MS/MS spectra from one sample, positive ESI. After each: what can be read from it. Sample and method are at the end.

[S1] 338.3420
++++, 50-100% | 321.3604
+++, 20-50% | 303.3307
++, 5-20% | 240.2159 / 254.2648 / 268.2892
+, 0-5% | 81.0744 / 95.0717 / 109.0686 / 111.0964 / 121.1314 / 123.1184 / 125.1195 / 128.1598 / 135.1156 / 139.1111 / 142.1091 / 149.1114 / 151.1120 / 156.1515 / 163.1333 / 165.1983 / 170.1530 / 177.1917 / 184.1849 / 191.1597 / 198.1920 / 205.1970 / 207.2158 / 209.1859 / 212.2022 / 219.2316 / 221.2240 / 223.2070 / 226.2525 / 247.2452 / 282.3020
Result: Ion formula C22H44NO+; adduct and structure open. This scan alone may not settle the call. Much of the strong signal is not assigned to this ion. tR 38.9 min.

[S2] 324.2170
++++, 50-100% | 149.0240 [C8H5O3+ (C10H25NO lost)] / 156.1754 [C10H22N+ (C8H8O4 lost)] / 204.1385 [C13H18NO+ (C5H12O3 lost)] / 306.1715 / 306.2059 [C18H28NO3+ (H2O lost)]
+++, 20-50% | 114.0621 / 150.8943 / 210.1846 [C13H24NO+ (C5H6O3 lost)]
Result: Ion formula probably C18H30NO4+. (p = 0.74). tR 38.5 min.

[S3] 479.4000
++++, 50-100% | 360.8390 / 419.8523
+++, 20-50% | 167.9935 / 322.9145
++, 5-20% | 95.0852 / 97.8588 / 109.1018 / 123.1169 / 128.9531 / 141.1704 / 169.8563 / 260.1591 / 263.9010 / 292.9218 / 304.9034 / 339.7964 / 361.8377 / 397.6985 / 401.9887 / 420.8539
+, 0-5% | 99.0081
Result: By mass alone: 123.1169 C9H15+, 109.1018 C8H13+, 95.0852 C7H11+. tR 38.3 min.

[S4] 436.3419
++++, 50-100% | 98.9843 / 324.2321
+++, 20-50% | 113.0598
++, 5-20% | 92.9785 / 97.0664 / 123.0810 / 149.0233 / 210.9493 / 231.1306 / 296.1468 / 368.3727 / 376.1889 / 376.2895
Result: Ion formula probably C26H46NO4+. tR 38.3 min.

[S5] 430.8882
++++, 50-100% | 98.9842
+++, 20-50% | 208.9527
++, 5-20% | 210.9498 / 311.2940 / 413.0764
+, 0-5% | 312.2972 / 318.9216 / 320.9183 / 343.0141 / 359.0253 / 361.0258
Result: Likely inorganic or metal-containing ion. (p = 0.80). tR 38.8 min.

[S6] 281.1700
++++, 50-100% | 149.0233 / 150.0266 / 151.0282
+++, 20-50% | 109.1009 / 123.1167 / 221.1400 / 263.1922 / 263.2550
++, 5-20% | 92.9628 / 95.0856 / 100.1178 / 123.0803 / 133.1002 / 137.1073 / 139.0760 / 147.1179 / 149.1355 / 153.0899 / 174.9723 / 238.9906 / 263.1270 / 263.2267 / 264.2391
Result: By mass alone: 137.1073 C8H13N2+, 123.1167 C9H15+, 95.0856 C7H11+. tR 39.1 min.

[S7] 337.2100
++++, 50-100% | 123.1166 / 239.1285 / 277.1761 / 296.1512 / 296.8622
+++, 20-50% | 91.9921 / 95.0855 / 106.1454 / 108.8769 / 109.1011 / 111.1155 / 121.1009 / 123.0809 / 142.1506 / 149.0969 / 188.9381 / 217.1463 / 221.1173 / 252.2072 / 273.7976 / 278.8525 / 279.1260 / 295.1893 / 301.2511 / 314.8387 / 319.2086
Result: By mass alone: 123.1166 C9H15+, 123.0809 C8H11O+, 121.1009 C9H13+, 109.1011 C8H13+, 95.0855 C7H11+. tR 38.9 min.

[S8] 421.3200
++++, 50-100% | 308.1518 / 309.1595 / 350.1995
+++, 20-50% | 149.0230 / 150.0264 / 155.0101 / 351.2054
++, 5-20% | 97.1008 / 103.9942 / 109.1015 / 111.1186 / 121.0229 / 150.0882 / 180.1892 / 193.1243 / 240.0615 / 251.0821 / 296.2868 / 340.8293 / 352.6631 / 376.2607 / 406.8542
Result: By mass alone: 109.1015 C8H13+, 97.1008 C7H13+. tR 38.3 min.

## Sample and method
Organism or sample type: Mus musculus; MERS coronavirus
Acquired on: LTQ Orbitrap Velos
Sample metadata: treatment: icMERS-CoV MA1 infection, 5x10^4 pfu; time: day 7; method: lipidomics LC-MS/MS positive mode, LTQ Orbitrap Velos, HSS T3; strain: C57BL/6J-hDPP4; material: lung; dose: 5x10^4 pfu
Dataset: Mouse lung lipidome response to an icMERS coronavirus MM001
